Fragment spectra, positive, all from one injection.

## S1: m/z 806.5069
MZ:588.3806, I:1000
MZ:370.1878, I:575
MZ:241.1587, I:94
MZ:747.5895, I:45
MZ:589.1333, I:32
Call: Likely formula C48H69N3O6 ([M+Na]+, ion C48H69N3NaO6+). Class: Benzene and substituted derivatives. A better scan would help confirm this. (p = 0.75). RT 41.9 min.
Peak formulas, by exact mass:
241.1587 C17H21O+
370.1878 C22H25N3NaO+
Candidates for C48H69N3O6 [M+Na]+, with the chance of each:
Irganox 3114, CC(C)(C)c1cc(Cn2c(=O)n(Cc3cc(C(C)(C)C)c(O)c(C(C)(C)C)c3)c(=O)n(Cc3cc(C(C)(C)C)c(O)c(C(C)(C)C)c3)c2=O)cc(C(C)(C)C)c1O: 0.30
none of these: 0.70

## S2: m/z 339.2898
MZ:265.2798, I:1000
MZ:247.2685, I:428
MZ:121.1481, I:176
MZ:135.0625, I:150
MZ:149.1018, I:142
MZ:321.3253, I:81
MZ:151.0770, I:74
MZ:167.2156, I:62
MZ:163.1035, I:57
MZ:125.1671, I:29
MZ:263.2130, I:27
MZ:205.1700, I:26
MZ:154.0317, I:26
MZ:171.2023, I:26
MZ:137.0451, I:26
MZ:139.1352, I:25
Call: Ion formula C21H39O3+; adduct and structure open. A better scan would help confirm this. Much of the strong signal is not assigned to this ion. RT 42.5 min.

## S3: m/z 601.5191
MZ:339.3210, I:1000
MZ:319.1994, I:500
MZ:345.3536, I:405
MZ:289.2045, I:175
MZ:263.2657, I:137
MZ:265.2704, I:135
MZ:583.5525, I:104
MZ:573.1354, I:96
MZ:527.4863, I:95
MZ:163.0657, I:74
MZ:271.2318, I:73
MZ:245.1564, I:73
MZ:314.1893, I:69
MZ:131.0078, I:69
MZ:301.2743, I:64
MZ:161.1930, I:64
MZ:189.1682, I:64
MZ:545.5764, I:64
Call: Ion formula probably C39H69O4+. A better scan would help confirm this. RT 41.5 min.

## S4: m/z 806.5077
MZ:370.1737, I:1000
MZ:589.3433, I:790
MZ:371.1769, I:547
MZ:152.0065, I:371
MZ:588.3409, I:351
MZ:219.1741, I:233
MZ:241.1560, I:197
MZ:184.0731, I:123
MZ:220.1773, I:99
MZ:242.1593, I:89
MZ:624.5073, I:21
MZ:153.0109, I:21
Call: Likely formula C48H69N3O6 ([M+Na]+, ion C48H69N3NaO6+). (p = 0.73). RT 41.7 min.
Peak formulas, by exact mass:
152.0065 C3H3N3NaO3+
184.0731 C10H11NNaO+
219.1741 C15H23O+
370.1737 C18H25N3NaO4+
589.3433 C37H46N2NaO3+
Candidates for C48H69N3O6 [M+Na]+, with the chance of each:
Irganox 3114, CC(C)(C)c1cc(Cn2c(=O)n(Cc3cc(C(C)(C)C)c(O)c(C(C)(C)C)c3)c(=O)n(Cc3cc(C(C)(C)C)c(O)c(C(C)(C)C)c3)c2=O)cc(C(C)(C)C)c1O: 0.20
CC(C)Cc1cc(Cn2c(=O)n(Cc3cc(CC(C)C)c(O)c(C(C)(C)C)c3)c(=O)n(Cc3cc(CC(C)C)c(O)c(C(C)(C)C)c3)c2=O)cc(C(C)(C)C)c1O: 0.03
CC(C)(C)c1cc(Cn2c(=O)n(Cc3cc(C(C)(C)C)cc(C(C)(C)C)c3O)c(=O)n(Cc3cc(C(C)(C)C)cc(C(C)(C)C)c3O)c2=O)c(O)c(C(C)(C)C)c1 (in silico): 0.03
none of these: 0.74

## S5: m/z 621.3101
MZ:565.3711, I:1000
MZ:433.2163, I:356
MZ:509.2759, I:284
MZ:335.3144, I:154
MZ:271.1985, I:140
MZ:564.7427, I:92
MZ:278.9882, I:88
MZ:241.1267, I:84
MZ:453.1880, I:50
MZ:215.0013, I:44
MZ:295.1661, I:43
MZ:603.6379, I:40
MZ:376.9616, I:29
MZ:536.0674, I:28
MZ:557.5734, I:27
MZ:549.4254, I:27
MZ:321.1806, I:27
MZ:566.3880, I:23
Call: Ion formula C33H51O7P2+; adduct and structure open. A better scan would help confirm this. RT 42.0 min.

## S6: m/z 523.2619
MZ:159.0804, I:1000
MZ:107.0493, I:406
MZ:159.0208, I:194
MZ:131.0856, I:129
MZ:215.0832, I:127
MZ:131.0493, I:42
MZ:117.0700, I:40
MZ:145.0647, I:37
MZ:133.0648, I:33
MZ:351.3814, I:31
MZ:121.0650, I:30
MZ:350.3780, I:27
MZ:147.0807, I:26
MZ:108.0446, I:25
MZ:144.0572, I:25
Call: By mass alone: 131.0856 C10H11+, 107.0493 C7H7O+. RT 39.3 min.

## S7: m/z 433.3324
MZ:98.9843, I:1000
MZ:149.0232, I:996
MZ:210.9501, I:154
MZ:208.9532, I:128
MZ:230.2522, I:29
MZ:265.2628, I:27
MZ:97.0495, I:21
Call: Ion formula probably C27H45O4+. Much of the strong signal is not assigned to this ion. RT 40.4 min.

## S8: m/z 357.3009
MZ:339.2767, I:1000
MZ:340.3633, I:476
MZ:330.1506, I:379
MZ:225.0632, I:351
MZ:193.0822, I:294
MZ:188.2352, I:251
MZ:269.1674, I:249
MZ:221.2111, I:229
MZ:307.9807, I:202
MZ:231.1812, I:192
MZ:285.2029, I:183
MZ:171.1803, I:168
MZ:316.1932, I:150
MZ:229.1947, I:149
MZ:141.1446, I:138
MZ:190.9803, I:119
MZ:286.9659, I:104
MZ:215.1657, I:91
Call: Ion formula probably C21H41O4+. A better scan would help confirm this. RT 38.8 min.

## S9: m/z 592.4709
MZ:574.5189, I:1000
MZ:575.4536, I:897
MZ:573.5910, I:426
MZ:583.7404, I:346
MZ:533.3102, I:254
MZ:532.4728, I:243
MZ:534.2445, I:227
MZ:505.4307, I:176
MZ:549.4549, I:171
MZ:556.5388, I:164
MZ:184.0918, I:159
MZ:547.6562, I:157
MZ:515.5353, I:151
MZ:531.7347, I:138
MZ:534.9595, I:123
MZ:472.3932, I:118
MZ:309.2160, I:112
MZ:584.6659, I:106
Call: Ion formula C32H67NO6P+; adduct and structure open. A better scan would help confirm this. RT 40.0 min.

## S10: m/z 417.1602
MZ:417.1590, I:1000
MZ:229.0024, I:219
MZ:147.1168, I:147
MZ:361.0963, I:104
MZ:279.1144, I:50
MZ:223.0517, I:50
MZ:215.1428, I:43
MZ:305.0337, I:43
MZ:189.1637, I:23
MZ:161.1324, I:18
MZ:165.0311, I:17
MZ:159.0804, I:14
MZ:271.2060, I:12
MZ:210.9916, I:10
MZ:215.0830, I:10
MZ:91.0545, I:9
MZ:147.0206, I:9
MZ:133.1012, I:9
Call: Tentatively CC(C)(C)c1ccc(OP2OCC3(COP(O)OC3)CO2)c(C(C)(C)C)c1 or a related isomer (C19H30O6P2, [M+H]+). (p = 0.51). RT 39.7 min.
Peak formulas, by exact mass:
91.0545 C7H7+
133.1012 C10H13+
147.0206 C5H8O3P+
147.1168 C11H15+
159.0804 C11H11O+
161.1324 C12H17+
189.1637 C14H21+
210.9916 C5H9O5P2+
215.0830 C10H16O3P+
215.1428 C15H19O+
223.0517 C11H12O3P+
229.0024 C5H11O6P2+
279.1144 C15H20O3P+
305.0337 C11H15O6P2+
361.0963 C15H23O6P2+
417.1590 C19H31O6P2+ (precursor)
Candidates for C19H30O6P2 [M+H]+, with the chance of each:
CC(C)(C)c1ccc(OP2OCC3(COP(O)OC3)CO2)c(C(C)(C)C)c1: 0.35
none of these: 0.65

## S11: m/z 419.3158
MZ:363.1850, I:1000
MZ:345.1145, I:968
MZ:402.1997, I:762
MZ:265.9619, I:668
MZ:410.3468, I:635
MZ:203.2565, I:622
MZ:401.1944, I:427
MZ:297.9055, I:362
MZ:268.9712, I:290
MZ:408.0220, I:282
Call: Ion formula probably C26H43O4+. RT 42.4 min.

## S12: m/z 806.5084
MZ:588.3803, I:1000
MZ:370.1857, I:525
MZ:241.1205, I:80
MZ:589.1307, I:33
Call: Likely formula C48H69N3O6 ([M+Na]+, ion C48H69N3NaO6+). Class: Benzene and substituted derivatives. A better scan would help confirm this. (p = 0.75). RT 40.6 min.
Peak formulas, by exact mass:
241.1205 C14H18NaO2+
370.1857 C19H27N2NaO4+•
Candidates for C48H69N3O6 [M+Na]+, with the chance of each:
Irganox 3114, CC(C)(C)c1cc(Cn2c(=O)n(Cc3cc(C(C)(C)C)c(O)c(C(C)(C)C)c3)c(=O)n(Cc3cc(C(C)(C)C)c(O)c(C(C)(C)C)c3)c2=O)cc(C(C)(C)C)c1O: 0.30
none of these: 0.70

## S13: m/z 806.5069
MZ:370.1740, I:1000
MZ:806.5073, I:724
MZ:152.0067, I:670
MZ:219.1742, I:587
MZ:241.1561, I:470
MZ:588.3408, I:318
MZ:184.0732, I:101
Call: Tentatively CC(C)Cc1cc(Cn2c(=O)n(Cc3cc(CC(C)C)c(O)c(C(C)(C)C)c3)c(=O)n(Cc3cc(CC(C)C)c(O)c(C(C)(C)C)c3)c2=O)cc(C(C)(C)C)c1O or a related isomer (C48H69N3O6, [M+Na]+). Class: Benzene and substituted derivatives. (p = 0.50). RT 41.9 min.
Peak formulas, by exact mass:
152.0067 C3H3N3NaO3+
184.0732 C10H11NNaO+
219.1742 C15H23O+
241.1561 C15H22NaO+
370.1740 C18H25N3NaO4+
588.3408 C33H47N3NaO5+
806.5073 C48H69N3NaO6+ (precursor)
Candidates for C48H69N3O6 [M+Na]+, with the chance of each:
Irganox 3114, CC(C)(C)c1cc(Cn2c(=O)n(Cc3cc(C(C)(C)C)c(O)c(C(C)(C)C)c3)c(=O)n(Cc3cc(C(C)(C)C)c(O)c(C(C)(C)C)c3)c2=O)cc(C(C)(C)C)c1O: 0.30
CC(C)Cc1cc(Cn2c(=O)n(Cc3cc(CC(C)C)c(O)c(C(C)(C)C)c3)c(=O)n(Cc3cc(CC(C)C)c(O)c(C(C)(C)C)c3)c2=O)cc(C(C)(C)C)c1O: 0.03
none of these: 0.67

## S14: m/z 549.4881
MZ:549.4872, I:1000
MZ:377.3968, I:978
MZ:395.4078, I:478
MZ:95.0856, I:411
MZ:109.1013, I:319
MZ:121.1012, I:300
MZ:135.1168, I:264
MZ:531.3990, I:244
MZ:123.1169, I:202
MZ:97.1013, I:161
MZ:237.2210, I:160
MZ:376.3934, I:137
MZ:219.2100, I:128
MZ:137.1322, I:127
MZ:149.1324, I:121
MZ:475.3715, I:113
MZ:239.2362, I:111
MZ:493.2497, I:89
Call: Ion formula C35H65O4+; adduct and structure open. (p = 0.99). RT 38.5 min.
Peak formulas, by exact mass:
95.0856 C7H11+
97.1013 C7H13+
109.1013 C8H13+
121.1012 C9H13+
123.1169 C9H15+
135.1168 C10H15+
137.1322 C10H17+
149.1324 C11H17+
219.2100 C16H27+
237.2210 C16H29O+
239.2362 C16H31O+
549.4872 C35H65O4+ (precursor)

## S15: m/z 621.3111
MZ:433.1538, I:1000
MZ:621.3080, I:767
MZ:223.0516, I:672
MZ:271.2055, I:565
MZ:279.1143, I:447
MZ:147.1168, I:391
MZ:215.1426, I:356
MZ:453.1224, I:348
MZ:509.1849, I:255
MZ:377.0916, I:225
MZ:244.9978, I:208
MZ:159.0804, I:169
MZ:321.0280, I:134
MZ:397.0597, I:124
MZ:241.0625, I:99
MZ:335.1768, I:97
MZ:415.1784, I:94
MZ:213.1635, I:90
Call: Ion formula probably C33H51O7P2+. (p = 0.52). RT 41.0 min.
Peak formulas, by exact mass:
147.1168 C11H15+
159.0804 C11H11O+
213.1635 C16H21+
215.1426 C15H19O+
223.0516 C11H12O3P+
241.0625 C11H14O4P+
244.9978 C5H11O7P2+
271.2055 C19H27O+
279.1143 C15H20O3P+
321.0280 C11H15O7P2+
335.1768 C19H28O3P+
377.0916 C15H23O7P2+
397.0597 C17H19O7P2+
415.1784 C20H33O5P2+
433.1538 C19H31O7P2+
453.1224 C21H27O7P2+
509.1849 C25H35O7P2+
621.3080 C33H51O7P2+ (precursor)

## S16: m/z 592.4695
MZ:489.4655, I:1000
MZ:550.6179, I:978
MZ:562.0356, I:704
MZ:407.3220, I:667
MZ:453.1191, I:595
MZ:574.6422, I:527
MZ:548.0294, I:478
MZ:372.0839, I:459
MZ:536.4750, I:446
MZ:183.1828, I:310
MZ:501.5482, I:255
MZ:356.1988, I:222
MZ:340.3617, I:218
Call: Ion formula C32H67NO6P+; adduct and structure open. A better scan would help confirm this. RT 41.2 min.

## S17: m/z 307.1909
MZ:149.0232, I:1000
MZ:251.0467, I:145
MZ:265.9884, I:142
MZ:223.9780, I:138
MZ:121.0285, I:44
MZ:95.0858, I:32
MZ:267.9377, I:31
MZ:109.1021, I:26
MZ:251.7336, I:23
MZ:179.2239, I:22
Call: Likely formula C18H26O4 ([M+H]+, ion C18H27O4+). Class: Benzene and substituted derivatives. (p = 0.98). RT 40.1 min.
Peak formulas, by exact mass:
121.0285 C7H5O2+
149.0232 C8H5O3+
Candidates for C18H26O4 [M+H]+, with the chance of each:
Dipentyl phthalate, CCCCCOC(=O)c1ccccc1C(=O)OCCCCC: 0.28
Decyl hydrogen phthalate, CCCCCCCCCCOC(=O)c1ccccc1C(=O)O: 0.05
Monoisodecyl phthalate, CC(C)CCCCCCCOC(=O)c1ccccc1C(=O)O: 0.04
1-O-butyl 2-O-hexyl benzene-1,2-dicarboxylate, CCCCCCOC(=O)c1ccccc1C(=O)OCCCC: 0.03
none of these: 0.60

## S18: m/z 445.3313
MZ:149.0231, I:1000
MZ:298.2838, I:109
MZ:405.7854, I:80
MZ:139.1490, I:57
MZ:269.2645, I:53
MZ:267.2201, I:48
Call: Likely formula C28H44O4 ([M+H]+, ion C28H45O4+). A better scan would help confirm this. (p = 0.78). RT 38.5 min.
Peak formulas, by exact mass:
139.1490 C10H19+
149.0231 C8H5O3+

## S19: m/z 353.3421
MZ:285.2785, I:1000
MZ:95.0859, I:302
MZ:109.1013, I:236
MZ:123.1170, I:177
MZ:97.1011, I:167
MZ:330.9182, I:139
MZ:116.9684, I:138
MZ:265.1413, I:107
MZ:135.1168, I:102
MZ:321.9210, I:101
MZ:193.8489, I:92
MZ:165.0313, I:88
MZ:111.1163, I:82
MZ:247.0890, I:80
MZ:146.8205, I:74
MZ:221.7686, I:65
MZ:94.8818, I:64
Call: Likely formula C23H44O2 ([M+H]+, ion C23H45O2+). (p = 0.85). RT 39.8 min.
Peak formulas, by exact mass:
95.0859 C7H11+
97.1011 C7H13+
109.1013 C8H13+
111.1163 C8H15+
123.1170 C9H15+
135.1168 C10H15+
285.2785 C18H37O2+

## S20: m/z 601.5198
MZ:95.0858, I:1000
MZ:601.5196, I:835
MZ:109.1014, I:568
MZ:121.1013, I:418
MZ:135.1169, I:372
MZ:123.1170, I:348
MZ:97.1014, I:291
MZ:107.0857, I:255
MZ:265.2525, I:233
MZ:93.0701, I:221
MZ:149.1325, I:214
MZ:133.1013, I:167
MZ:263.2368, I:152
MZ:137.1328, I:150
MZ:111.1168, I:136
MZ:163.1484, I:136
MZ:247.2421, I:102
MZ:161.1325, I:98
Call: Likely formula C39H70O5 ([M+H-H2O]+, ion C39H69O4+). (p = 0.83). RT 40.3 min.
Peak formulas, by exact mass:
93.0701 C7H9+
95.0858 C7H11+
97.1014 C7H13+
107.0857 C8H11+
109.1014 C8H13+
111.1168 C8H15+
121.1013 C9H13+
123.1170 C9H15+
133.1013 C10H13+
135.1169 C10H15+
137.1328 C10H17+
149.1325 C11H17+
161.1325 C12H17+
163.1484 C12H19+
247.2421 C18H31+
263.2368 C18H31O+
265.2525 C18H33O+
601.5196 C39H69O4+ (precursor)

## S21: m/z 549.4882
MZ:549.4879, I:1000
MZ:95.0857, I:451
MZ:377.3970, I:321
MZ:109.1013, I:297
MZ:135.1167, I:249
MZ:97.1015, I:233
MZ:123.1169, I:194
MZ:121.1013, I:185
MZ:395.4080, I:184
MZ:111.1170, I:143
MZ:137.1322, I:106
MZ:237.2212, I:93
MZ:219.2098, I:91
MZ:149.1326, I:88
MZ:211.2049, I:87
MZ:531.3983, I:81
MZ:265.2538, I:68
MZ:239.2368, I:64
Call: Likely formula C35H66O5 ([M+H-H2O]+, ion C35H65O4+). Class: Glycerolipids. (p = 0.89). RT 39.6 min.
Peak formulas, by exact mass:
95.0857 C7H11+
97.1015 C7H13+
109.1013 C8H13+
111.1170 C8H15+
121.1013 C9H13+
123.1169 C9H15+
135.1167 C10H15+
137.1322 C10H17+
149.1326 C11H17+
211.2049 C14H27O+
237.2212 C16H29O+
239.2368 C16H31O+
265.2538 C18H33O+
549.4879 C35H65O4+ (precursor)

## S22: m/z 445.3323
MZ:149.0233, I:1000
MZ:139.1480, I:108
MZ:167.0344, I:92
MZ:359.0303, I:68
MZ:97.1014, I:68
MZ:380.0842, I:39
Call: Likely formula C28H44O4 ([M+H]+, ion C28H45O4+). (p = 0.82). RT 39.7 min.
Peak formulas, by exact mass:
97.1014 C7H13+
139.1480 C10H19+
149.0233 C8H5O3+
167.0344 C8H7O4+
Candidates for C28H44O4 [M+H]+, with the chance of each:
CCCCCCC=CCCOC(=O)c1ccccc1C(=O)OCCCCCCCCCC (in silico): 0.11
none of these: 0.89

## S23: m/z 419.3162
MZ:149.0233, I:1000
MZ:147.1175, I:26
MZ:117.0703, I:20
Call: Likely formula C26H42O4 ([M+H]+, ion C26H43O4+). Class: Benzene and substituted derivatives. (p = 0.80). RT 39.5 min.
Peak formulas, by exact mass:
149.0233 C8H5O3+
Candidates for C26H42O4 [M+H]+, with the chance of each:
Diisononyl phthalate, CC(C)CCCCCCOC(=O)c1ccccc1C(=O)OCCCCCCC(C)C: 0.13
Octyl decyl phthalate, CCCCCCCCCCOC(=O)c1ccccc1C(=O)OCCCCCCCC: 0.06
1-O-dodecyl 2-O-(4-methylpentyl) benzene-1,2-dicarboxylate, CCCCCCCCCCCCOC(=O)c1ccccc1C(=O)OCCCC(C)C: 0.05
Dinonyl phthalate, CCCCCCCCCOC(=O)c1ccccc1C(=O)OCCCCCCCCC: 0.04
Di(2-nonyl) phthalate, CCCCCCCC(C)OC(=O)c1ccccc1C(=O)OC(C)CCCCCCC: 0.03
none of these: 0.69

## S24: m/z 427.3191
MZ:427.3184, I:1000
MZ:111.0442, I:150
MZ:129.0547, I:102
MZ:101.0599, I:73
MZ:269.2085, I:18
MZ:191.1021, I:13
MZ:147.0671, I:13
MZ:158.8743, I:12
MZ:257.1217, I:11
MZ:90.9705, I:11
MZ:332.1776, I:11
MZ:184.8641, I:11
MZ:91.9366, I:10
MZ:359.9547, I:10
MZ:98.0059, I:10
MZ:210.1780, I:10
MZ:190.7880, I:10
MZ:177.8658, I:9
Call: By mass alone: 129.0547 C6H9O3+, 111.0442 C6H7O2+, 101.0599 C5H9O2+. RT 39.8 min.

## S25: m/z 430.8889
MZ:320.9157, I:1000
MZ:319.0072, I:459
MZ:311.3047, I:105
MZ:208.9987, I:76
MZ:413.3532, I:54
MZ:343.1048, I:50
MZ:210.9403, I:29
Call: Reads as inorganic or metal-containing ion. A better scan would help confirm this. (p = 0.78). RT 38.7 min.

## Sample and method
Source: Homo sapiens
Acquired on: LTQ Orbitrap Velos
Material: cultured lung cells, lipid extract
Method: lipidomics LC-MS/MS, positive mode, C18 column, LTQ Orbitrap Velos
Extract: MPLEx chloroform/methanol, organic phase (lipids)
Strain: Calu-3
Time: 0 h
Treatment: mock infection
Project: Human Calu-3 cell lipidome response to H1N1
Keywords: omics, lipidomics, H7N9
Accession: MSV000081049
